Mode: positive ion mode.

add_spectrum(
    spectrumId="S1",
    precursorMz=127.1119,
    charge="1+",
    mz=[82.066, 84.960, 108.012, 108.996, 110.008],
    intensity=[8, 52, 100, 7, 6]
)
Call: Tentative composition C8H15O+. A better scan would help confirm this. Observed at 0.2 min.

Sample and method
Instrument: Q Exactive
Preparation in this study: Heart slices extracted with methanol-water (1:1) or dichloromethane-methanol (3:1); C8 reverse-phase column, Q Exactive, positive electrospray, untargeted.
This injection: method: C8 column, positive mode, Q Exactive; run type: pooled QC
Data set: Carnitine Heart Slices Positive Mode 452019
